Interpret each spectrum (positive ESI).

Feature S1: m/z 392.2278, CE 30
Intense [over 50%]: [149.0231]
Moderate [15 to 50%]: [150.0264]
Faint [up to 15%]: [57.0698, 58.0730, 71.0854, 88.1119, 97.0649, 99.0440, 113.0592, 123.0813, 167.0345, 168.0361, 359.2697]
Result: Best ion formula, uncertain: C18H34NO8+. This spectrum alone may not be enough to confirm it. (p = 0.73) The spectrum may be mixed. Retention 7.8 min.

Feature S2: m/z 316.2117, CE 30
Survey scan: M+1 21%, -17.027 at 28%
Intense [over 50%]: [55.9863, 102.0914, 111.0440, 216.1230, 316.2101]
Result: Best ion formula, uncertain: C16H30NO5+. This scan alone may not settle the call. (p = 0.78). Retention 7.8 min.

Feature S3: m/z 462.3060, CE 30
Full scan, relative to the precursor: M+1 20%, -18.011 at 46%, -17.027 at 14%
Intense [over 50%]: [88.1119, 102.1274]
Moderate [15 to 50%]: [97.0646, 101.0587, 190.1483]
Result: Best ion formula, uncertain: C23H44NO8+. This ion alone may not settle the call. (p = 0.56). Retention 7.8 min.

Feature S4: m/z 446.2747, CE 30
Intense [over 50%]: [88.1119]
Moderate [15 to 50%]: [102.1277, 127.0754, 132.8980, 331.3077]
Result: Small ions: 127.0754 C7H11O2+, 102.1277 C6H16N+, 88.1119 C5H14N+. Ranked ion formulas (unconfirmed): C22H40NO8+, score 0.72. The spectrum may be mixed. Retention 7.8 min.

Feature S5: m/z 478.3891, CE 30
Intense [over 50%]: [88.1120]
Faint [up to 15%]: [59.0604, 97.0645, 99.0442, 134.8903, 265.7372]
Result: Best ion formula, uncertain: C29H52NO4+. (p = 0.76) The spectrum may be mixed. Retention 7.8 min.

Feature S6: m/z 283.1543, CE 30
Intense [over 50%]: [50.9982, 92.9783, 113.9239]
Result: Best ion formula, uncertain: C15H23O5+. May be an in-source fragment. Much of the strong signal is not assigned to this ion. The spectrum may be mixed. Retention 7.8 min.

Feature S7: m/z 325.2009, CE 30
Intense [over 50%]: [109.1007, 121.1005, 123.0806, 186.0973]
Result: Fragments: 123.0806 C8H11O+, 121.1005 C9H13+, 109.1007 C8H13+. Best ion formula, uncertain: C18H29O5+. (p = 0.69) The spectrum may be mixed. Retention 7.8 min.

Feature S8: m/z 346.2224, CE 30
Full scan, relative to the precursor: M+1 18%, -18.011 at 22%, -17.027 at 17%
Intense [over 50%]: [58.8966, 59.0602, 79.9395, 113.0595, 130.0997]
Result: Best ion formula, uncertain: C17H32NO6+. This scan alone may not settle the call. Much of the strong signal is not assigned to this ion. Retention 7.8 min.

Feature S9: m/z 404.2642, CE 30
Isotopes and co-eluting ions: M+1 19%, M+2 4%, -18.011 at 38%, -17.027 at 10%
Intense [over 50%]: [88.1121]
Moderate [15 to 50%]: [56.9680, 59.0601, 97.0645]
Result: Best ion formula, uncertain: C20H38NO7+. This scan alone may not settle the call. (p = 0.89). Retention 7.8 min.

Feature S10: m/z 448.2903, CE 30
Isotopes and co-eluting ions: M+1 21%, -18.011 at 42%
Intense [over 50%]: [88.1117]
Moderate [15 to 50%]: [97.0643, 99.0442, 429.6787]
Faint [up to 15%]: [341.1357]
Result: Small ions: 99.0442 C5H7O2+, 97.0643 C6H9O+, 88.1117 C5H14N+. Ranked ion formulas (unconfirmed): C22H42NO8+, score 0.85. Retention 7.8 min.

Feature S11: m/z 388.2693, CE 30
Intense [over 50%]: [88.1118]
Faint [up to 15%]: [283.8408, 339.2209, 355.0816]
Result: Best ion formula, uncertain: C20H38NO6+. (p = 0.68) The spectrum may be mixed. Retention 7.8 min.

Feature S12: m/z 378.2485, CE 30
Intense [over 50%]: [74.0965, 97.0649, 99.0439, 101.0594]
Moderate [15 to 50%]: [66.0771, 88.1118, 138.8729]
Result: Best ion formula, uncertain: C18H36NO7+. (p = 0.69) The spectrum may be mixed. Retention 7.8 min.
Chance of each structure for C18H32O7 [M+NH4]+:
- C#CCOCCOCCOCCOCCOCCC(=O)OC(C)(C)C 0.15
- other 0.85

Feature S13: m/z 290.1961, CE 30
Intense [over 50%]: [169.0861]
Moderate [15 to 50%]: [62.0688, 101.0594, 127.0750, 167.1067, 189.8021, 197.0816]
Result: Best ion formula, uncertain: C14H28NO5+. This ion alone may not settle the call. Much of the strong signal is not assigned to this ion. The spectrum may be mixed. Retention 7.8 min.

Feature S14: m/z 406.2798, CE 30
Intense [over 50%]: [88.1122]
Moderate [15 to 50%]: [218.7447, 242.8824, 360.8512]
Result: Best ion formula, uncertain: C20H40NO7+. This ion alone may not settle the call. Much of the strong signal is not assigned to this ion. The spectrum may be mixed. Retention 7.8 min.

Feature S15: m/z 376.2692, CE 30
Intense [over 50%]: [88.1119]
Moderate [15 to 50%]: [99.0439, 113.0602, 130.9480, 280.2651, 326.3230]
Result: Best ion formula, uncertain: C19H38NO6+. This scan alone may not settle the call. (p = 0.88) The spectrum may be mixed. Retention 7.8 min.

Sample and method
Organism: Caenorhabditis elegans
MS platform: Thermo Orbitrap ID-X Tribrid
Study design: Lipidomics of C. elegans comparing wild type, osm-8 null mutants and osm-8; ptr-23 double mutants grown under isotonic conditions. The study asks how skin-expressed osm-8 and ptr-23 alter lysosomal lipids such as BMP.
Time: day 1 adult
Material: whole worms (day 1 adults)
Genotype: osm-8(dr170) mutant
Medium: NGM plates with OP50, 51 mM NaCl
Method: positive mode lipidomics, C18
Study: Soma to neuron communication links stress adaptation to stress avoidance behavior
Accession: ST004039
